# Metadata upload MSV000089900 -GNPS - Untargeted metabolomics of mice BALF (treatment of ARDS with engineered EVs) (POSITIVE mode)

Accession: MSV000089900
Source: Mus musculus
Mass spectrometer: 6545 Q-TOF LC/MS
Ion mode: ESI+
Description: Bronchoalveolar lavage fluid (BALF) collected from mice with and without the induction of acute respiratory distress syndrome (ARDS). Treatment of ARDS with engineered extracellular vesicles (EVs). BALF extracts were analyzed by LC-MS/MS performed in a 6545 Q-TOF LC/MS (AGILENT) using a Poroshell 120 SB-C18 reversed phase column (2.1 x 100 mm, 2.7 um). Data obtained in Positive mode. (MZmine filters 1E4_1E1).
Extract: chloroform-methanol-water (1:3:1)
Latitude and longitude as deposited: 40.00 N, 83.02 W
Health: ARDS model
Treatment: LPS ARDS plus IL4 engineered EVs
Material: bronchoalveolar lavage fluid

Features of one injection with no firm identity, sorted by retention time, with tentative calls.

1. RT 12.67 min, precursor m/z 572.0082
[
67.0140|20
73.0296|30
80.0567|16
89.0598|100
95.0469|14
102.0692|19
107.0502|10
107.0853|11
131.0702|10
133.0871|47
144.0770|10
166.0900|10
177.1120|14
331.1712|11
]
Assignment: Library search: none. No confident formula.

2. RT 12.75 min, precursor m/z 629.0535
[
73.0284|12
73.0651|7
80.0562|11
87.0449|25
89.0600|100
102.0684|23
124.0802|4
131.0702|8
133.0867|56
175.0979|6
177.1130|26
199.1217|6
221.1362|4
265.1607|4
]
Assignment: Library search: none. No confident formula.

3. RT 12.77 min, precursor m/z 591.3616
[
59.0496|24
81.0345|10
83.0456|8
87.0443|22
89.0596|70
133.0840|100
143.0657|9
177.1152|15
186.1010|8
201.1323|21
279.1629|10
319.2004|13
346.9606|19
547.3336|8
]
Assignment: Ion formula C26H55O14+; adduct and structure open. Much of the strong signal is not assigned to this ion.

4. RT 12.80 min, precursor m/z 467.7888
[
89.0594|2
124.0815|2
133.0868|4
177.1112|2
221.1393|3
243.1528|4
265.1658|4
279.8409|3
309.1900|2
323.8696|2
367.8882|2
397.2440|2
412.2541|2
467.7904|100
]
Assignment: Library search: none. No confident formula.

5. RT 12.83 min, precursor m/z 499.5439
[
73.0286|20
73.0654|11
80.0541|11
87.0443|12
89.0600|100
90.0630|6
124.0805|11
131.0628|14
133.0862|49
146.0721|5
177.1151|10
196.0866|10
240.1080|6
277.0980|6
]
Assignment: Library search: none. No confident formula.

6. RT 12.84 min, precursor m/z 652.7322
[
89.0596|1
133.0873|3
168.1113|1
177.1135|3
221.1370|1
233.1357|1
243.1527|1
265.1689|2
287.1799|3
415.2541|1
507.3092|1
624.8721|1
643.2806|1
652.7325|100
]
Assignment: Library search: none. No confident formula.

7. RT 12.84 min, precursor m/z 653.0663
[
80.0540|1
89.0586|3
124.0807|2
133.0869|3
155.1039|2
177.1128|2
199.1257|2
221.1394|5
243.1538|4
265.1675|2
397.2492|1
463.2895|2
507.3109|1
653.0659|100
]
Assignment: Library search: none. No confident formula.

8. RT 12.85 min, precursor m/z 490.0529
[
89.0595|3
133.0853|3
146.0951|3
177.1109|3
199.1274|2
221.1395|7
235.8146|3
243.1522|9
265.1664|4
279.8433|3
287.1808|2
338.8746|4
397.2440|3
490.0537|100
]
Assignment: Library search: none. No confident formula.

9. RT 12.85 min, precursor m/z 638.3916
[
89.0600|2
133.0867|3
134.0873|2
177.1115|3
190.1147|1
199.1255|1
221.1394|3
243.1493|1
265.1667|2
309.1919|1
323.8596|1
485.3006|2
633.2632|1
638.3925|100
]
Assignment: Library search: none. No confident formula.

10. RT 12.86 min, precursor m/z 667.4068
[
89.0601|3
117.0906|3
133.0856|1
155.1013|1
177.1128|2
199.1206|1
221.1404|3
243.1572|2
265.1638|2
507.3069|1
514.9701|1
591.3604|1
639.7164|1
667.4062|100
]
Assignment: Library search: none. No confident formula.

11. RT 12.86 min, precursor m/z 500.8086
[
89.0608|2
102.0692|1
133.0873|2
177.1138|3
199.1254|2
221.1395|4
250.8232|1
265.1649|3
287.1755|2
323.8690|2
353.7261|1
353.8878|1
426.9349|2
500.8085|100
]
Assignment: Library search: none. No confident formula.

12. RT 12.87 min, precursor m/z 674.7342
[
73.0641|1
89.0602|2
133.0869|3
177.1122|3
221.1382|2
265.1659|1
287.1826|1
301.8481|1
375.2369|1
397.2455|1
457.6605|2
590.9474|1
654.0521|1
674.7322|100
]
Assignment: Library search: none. No confident formula.

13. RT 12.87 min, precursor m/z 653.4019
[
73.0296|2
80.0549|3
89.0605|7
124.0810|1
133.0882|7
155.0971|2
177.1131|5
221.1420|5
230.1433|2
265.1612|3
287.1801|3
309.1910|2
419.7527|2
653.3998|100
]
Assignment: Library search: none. No confident formula.

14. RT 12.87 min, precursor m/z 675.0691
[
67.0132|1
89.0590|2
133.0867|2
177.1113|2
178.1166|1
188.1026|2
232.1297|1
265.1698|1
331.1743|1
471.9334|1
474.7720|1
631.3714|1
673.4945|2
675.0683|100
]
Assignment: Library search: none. No confident formula.

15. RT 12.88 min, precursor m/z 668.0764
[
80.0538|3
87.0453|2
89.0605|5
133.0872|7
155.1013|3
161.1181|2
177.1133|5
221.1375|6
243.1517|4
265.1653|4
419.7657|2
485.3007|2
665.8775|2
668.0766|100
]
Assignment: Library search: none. No confident formula.
